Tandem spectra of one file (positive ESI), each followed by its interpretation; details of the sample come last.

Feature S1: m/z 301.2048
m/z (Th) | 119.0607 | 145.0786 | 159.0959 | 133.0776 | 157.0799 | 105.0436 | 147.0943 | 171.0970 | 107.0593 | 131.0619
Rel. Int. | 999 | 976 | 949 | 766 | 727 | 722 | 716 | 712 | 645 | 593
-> Formula: undetermined. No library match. Observed at 4.4 min.

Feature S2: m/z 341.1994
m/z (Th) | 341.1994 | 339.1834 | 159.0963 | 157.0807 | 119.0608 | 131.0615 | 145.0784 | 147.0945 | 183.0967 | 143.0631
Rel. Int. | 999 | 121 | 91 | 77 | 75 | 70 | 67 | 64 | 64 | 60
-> Fragments with one fitting formula: 119.0608 C7H7N2+. Formula: undetermined. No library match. Observed at 4.4 min.

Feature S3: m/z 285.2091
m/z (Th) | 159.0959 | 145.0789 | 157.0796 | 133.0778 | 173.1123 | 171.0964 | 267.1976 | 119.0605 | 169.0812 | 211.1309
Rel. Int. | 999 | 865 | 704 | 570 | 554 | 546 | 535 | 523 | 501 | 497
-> Precursor loses H2O to 267.1976. Fragments with one fitting formula: 119.0605 C7H7N2+. Formula: undetermined. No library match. Observed at 4.4 min.

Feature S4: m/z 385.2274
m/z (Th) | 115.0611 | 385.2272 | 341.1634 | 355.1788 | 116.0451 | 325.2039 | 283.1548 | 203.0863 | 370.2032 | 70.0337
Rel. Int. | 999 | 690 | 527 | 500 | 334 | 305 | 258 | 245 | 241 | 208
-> Tentative formulas, best first: C18H33N4O3S+ (64% of fragment height). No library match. Observed at 4.4 min.

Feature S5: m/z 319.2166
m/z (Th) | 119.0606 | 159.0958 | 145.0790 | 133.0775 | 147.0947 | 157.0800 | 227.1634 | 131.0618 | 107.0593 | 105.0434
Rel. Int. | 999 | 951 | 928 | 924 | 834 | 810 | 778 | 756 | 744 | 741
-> Fragments with one fitting formula: 119.0606 C7H7N2+. Formula: undetermined. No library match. Observed at 4.5 min.

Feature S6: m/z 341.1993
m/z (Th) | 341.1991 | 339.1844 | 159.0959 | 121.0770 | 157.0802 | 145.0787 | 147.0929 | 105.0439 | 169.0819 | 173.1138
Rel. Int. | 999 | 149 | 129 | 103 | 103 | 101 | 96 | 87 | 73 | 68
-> Formula: undetermined. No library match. Observed at 4.5 min.

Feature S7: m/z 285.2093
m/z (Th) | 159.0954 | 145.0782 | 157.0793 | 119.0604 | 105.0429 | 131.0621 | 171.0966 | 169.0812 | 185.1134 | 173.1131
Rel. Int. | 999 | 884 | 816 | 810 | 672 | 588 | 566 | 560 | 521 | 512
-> Fragments with one fitting formula: 119.0604 C7H7N2+. Formula: undetermined. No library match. Observed at 4.5 min.

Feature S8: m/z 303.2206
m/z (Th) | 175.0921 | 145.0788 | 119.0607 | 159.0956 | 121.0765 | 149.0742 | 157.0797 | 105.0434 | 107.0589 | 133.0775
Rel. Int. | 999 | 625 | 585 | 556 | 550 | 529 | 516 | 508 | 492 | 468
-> Formula: undetermined. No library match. Observed at 4.5 min.

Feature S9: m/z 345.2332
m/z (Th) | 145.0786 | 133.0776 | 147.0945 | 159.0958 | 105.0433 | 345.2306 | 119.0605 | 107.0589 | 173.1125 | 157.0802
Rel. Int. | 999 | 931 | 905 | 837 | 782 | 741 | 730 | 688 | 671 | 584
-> Fragments with one fitting formula: 119.0605 C7H7N2+. Formula: undetermined. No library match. Observed at 4.5 min.

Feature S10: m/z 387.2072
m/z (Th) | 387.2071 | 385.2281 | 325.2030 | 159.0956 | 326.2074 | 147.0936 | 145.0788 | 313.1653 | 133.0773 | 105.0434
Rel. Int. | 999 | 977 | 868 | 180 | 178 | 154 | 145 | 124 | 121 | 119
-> Formula: undetermined. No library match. Observed at 4.5 min.

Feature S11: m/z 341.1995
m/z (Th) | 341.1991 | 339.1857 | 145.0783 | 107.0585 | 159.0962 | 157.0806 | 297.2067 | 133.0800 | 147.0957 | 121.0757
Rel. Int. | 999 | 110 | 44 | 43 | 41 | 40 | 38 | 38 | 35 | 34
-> Formula: undetermined. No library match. Observed at 4.6 min.

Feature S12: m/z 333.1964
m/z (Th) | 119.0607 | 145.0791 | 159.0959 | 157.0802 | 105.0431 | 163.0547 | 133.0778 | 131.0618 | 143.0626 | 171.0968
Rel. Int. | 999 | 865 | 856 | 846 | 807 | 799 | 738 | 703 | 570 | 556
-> Fragments with one fitting formula: 163.0547 C13H7+, 119.0607 C7H7N2+. Formula: undetermined. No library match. Observed at 4.6 min.

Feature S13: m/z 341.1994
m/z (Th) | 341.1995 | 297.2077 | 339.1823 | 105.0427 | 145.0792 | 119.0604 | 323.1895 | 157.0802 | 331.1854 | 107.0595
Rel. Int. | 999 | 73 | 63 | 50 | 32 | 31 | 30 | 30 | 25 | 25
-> Fragments with one fitting formula: 119.0604 C7H7N2+. Formula: undetermined. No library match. Observed at 4.6 min.

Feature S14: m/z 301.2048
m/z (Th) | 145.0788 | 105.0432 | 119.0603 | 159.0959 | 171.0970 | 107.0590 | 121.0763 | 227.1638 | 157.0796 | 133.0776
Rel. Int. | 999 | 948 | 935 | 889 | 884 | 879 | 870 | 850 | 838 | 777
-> Formula: undetermined. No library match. Observed at 4.7 min.

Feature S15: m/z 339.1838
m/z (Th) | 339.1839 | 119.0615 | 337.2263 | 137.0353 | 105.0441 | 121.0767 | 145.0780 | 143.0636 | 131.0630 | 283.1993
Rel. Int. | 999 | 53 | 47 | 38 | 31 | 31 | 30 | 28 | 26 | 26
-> Formula: undetermined. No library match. Observed at 4.8 min.

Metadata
Sample origin: Sarcophyton glaucum
Acquired on: maXis
Sample: setting: Neco Channel; material: soft coral crude extract; method: C18 reverse phase, ESI positive, maXis; latitude and longitude as deposited: 7.21 N, 134.38 E; strain: S. glaucum clade D; extract: dichloromethane-methanol (1:1)
Title: Sarcophyton coral samples from Palau
Tags: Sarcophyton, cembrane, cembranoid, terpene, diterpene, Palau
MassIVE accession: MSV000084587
